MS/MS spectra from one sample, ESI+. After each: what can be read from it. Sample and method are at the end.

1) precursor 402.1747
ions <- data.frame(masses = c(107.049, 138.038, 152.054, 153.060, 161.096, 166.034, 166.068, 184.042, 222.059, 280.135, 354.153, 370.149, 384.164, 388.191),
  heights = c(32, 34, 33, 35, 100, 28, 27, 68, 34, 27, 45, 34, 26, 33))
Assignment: Neutral losses: H2O to 384.164, CH4O to 370.149. Formula candidates: C22H28NO4S+ (77% of fragment height). RT = 265 s

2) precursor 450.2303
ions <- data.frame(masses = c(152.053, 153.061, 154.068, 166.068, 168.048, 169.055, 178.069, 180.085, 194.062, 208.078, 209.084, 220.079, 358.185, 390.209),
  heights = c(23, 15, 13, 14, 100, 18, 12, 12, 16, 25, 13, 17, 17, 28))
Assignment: Neutral losses: C2H4O2 to 390.209. Formula candidates: C24H36NO5S+ (96% of fragment height). RT = 265 s

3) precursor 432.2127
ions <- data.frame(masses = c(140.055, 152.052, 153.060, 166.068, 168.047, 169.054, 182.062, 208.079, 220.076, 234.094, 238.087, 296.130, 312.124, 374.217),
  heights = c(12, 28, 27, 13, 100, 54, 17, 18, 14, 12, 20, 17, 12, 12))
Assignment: No confident match or formula. RT = 269 s

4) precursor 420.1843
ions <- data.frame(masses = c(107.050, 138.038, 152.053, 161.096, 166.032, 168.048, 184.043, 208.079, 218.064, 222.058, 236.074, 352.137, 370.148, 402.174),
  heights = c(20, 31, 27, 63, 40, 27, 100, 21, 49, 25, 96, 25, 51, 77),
  label = c("C7H7O+", NA, NA, "C11H13O+", "C8H8NOS+", NA, "C8H10NO2S+", NA, "C12H12NOS+", "C11H12NO2S+", "C12H14NO2S+", "C21H22NO2S+ loss of CH8O3", "C21H24NO3S+ loss of CH6O2", "C22H28NO4S+ loss of H2O"))
Assignment: Ion formula probably C22H30NO5S+. Estimated probability 0.82. RT = 272 s

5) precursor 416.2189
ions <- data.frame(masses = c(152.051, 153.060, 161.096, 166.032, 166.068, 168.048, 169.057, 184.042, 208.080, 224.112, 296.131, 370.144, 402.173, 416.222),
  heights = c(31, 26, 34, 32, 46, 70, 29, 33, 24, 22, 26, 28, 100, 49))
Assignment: No annotation. RT = 272 s

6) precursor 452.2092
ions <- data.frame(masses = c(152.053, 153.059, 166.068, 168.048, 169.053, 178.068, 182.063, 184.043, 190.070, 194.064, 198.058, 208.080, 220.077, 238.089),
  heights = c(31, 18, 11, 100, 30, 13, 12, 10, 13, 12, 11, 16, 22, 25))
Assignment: Formula candidates: C23H34NO6S+ (96% of fragment height). RT = 272 s

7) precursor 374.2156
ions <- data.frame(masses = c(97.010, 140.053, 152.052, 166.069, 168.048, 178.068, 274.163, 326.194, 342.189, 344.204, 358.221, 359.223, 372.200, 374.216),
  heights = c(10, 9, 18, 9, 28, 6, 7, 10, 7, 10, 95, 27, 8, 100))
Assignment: Neutral losses: CH2O to 344.204. Formula candidates: C22H32NO2S+ (78% of fragment height). RT = 274 s

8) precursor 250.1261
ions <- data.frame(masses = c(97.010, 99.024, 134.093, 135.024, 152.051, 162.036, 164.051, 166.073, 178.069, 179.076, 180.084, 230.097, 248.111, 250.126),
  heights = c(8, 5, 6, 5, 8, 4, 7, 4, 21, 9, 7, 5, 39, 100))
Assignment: Formula candidates: C14H20NOS+ (50% of fragment height). RT = 276 s

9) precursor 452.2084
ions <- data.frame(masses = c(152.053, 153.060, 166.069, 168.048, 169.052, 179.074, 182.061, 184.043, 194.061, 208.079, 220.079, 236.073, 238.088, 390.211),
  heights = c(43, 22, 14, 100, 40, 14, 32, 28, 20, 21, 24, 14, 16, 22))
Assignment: Formula candidates: C23H34NO6S+ (96% of fragment height). RT = 277 s

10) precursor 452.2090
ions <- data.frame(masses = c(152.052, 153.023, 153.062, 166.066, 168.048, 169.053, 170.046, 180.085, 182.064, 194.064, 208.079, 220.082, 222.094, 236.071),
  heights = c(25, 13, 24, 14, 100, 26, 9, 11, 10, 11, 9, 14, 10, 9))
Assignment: Unknown. RT = 279 s

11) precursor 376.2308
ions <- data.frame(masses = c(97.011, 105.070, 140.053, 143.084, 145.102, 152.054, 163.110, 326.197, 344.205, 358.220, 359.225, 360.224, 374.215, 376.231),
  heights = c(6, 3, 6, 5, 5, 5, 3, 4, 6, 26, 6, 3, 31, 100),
  label = c("C5H5S+", "C8H9+", NA, NA, "C11H13+", NA, NA, NA, "C21H30NOS+ loss of CH4O", "C22H32NOS+ loss of H2O", NA, NA, NA, "C22H34NO2S+ precursor"))
Assignment: Ion formula probably C22H34NO2S+. Estimated probability 0.54. RT = 283 s

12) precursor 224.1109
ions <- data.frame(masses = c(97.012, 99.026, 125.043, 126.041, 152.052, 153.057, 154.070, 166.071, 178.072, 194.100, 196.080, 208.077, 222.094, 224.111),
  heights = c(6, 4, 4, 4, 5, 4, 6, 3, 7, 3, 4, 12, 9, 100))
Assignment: Neutral losses: C2H4 to 196.080, CH2O to 194.100. RT = 283 s

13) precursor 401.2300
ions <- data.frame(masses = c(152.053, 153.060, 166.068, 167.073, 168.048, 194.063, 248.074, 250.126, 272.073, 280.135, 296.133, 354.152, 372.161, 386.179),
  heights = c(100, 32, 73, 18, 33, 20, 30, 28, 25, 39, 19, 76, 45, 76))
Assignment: Not annotated. RT = 284 s

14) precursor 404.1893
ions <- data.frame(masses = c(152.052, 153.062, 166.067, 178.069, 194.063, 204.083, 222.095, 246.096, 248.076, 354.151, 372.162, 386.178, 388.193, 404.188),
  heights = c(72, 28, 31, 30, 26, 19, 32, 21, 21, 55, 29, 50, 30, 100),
  label = c(NA, NA, NA, NA, "C10H12NOS+", NA, "C12H16NOS+", "C14H16NOS+", NA, "C21H24NO2S+ loss of CH6O2", "C21H26NO3S+ loss of CH4O", "C22H28NO3S+ loss of H2O", NA, "C22H30NO4S+ precursor"))
Assignment: Ion formula probably C22H30NO4S+. Estimated probability 0.75. RT = 284 s

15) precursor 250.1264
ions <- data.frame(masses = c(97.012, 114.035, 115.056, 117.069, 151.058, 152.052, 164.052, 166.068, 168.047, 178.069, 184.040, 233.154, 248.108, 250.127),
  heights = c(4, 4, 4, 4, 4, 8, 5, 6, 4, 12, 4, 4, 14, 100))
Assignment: No annotation. RT = 285 s

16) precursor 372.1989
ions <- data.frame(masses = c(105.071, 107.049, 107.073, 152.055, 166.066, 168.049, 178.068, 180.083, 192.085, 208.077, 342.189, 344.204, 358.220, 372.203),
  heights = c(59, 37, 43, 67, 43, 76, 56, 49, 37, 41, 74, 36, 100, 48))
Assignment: Neutral losses: CO to 344.204, CH2O to 342.189. Fragments with one fitting formula: 105.071 C8H9+. RT = 285 s

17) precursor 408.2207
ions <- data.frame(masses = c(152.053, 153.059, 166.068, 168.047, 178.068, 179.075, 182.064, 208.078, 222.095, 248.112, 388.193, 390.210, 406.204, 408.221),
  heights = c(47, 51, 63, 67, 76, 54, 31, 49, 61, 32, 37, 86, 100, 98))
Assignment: Neutral losses: H2O to 390.210. Formula candidates: C22H34NO4S+ (87% of fragment height). If right, neutral C22H33NO4S, [M+H]+. If C22H34NO4S+: fragments: 390.210 C22H32NO3S+, 248.112 C14H18NOS+, 222.095 C12H16NOS+, 182.064 C9H12NOS+. RT = 286 s

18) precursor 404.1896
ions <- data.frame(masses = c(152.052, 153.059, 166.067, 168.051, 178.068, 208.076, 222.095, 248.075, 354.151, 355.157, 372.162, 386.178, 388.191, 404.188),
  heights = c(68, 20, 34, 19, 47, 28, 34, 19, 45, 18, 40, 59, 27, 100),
  label = c(NA, NA, NA, NA, NA, NA, "C12H16NOS+", "C13H14NO2S+", "C21H24NO2S+ loss of CH6O2", NA, "C21H26NO3S+ loss of CH4O", "C22H28NO3S+ loss of H2O", NA, "C22H30NO4S+ precursor"))
Assignment: Ion formula probably C22H30NO4S+. Estimated probability 0.75. RT = 286 s

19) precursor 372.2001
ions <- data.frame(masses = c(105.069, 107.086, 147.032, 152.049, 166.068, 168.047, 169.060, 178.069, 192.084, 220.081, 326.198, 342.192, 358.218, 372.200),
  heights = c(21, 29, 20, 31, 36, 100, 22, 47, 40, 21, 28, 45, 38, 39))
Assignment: Fragments with one fitting formula: 107.086 C8H11+, 105.069 C8H9+. RT = 287 s

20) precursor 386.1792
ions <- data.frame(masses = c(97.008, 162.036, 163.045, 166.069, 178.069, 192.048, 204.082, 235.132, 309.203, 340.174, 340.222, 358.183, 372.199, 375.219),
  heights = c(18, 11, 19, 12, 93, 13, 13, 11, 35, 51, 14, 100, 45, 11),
  label = c(NA, NA, "C9H9NS+•", NA, NA, "C10H10NOS+", NA, "C14H19O3+", NA, "C21H26NOS+ loss of CH2O2", NA, "C21H28NO2S+ loss of CO", NA, NA))
Assignment: Ion formula probably C22H28NO3S+. This ion alone may not settle the call. Estimated probability 0.73. RT = 288 s

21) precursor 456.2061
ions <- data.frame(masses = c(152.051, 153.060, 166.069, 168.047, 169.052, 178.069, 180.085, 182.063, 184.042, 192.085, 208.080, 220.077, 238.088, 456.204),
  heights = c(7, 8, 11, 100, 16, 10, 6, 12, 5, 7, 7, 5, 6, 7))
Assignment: Formula candidates: C22H34NO7S+ (97% of fragment height). RT = 289 s

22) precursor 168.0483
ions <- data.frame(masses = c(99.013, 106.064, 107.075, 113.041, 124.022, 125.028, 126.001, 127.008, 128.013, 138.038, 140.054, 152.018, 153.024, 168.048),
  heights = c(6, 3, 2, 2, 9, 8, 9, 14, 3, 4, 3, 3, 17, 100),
  label = c(NA, "C7H8N+ loss of CH2OS", NA, "C6H9S+ loss of C2HNO", "C6H6NS+ loss of C2H4O", NA, "C5H4NOS+ loss of C3H6", "C5H5NOS+•", NA, NA, NA, NA, "C7H7NOS+•", NA))
Assignment: Likely formula C8H9NOS ([M+H]+, ion C8H10NOS+). Class: Azoles. Estimated probability 0.76. RT = 290 s.
Ranked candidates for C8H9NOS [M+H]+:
2-(2-methylcyclopropyl)-1,3-thiazole-5-carbaldehyde, CC1CC1c1ncc(C=O)s1, p=0.18
2-(2-methylcyclopropyl)-1,3-thiazole-4-carbaldehyde, CC1CC1c1nc(C=O)cs1, p=0.04
2-(cyclopropylmethyl)-1,3-thiazole-5-carbaldehyde, O=Cc1cnc(CC2CC2)s1, p=0.03
other, p=0.75

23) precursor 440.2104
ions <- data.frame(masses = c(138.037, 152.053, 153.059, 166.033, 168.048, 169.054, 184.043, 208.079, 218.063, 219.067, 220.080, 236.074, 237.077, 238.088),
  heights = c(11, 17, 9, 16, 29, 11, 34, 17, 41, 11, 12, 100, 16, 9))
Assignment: Formula candidates: C22H34NO6S+ (96% of fragment height). If C22H34NO6S+: assigned ions: 238.088 C12H16NO2S+, 236.074 C12H14NO2S+, 220.080 C12H14NOS+, 218.063 C12H12NOS+, 184.043 C8H10NO2S+, 166.033 C8H8NOS+. RT = 290 s

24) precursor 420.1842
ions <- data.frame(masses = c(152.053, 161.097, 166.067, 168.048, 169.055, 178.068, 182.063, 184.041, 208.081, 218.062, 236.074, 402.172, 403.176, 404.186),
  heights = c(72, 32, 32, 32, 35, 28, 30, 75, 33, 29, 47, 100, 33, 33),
  label = c(NA, NA, NA, NA, "C8H11NOS+•", NA, "C9H12NOS+", "C8H10NO2S+", NA, "C12H12NOS+", "C12H14NO2S+", "C22H28NO4S+ loss of H2O", NA, NA))
Assignment: Ion formula probably C22H30NO5S+. Estimated probability 0.82. RT = 290 s

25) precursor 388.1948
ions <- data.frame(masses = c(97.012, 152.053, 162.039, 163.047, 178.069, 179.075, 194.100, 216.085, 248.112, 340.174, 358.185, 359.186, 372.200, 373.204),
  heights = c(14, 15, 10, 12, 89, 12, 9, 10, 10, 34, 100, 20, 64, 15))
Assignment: Neutral losses: CH2O to 358.185. Formula candidates: C22H30NO3S+ (76% of fragment height). RT = 293 s

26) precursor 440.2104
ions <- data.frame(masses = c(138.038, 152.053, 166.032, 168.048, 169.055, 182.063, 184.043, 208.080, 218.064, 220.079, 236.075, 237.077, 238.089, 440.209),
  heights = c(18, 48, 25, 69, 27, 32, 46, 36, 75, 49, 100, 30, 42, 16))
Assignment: Formula candidates: C22H34NO6S+ (93% of fragment height). If C22H34NO6S+: peaks explained: 238.089 C12H16NO2S+, 236.075 C12H14NO2S+, 220.079 C12H14NOS+, 218.064 C12H12NOS+, 184.043 C8H10NO2S+, 182.063 C9H12NOS+, 166.032 C8H8NOS+. RT = 295 s

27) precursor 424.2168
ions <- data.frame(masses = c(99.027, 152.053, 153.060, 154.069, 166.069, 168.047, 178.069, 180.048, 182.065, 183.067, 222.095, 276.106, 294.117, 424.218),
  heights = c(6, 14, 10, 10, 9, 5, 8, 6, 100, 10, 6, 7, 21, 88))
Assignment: Formula candidates: C22H34NO5S+ (93% of fragment height). RT = 297 s

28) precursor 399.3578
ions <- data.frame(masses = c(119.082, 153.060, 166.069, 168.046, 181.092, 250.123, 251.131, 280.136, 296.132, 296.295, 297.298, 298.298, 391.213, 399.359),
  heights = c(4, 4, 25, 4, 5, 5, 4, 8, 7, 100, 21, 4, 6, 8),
  label = c("C4H11N2O2+", NA, NA, NA, NA, NA, NA, NA, NA, "C19H38NO+", NA, NA, NA, "C23H47N2O3+ precursor"))
Assignment: Likely formula C23H46N2O3 ([M+H]+, ion C23H47N2O3+). Class: Carboxylic acids and derivatives. Estimated probability 0.90. RT = 298 s.
Ranked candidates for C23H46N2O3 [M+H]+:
pendecamaine, CCCCCCCCCCCCCCCC(=O)NCCC[N+](C)(C)CC(=O)[O-], p=0.50
other, p=0.50

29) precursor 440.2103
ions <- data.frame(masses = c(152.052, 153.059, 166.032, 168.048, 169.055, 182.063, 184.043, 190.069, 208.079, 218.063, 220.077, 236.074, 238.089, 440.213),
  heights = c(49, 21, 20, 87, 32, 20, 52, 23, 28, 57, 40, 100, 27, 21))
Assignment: Formula candidates: C22H34NO6S+ (100% of fragment height). RT = 300 s

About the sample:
Species: Cyanobacteria
Instrument: maXis
Project: Cyanobacteria Plate 32 33 34
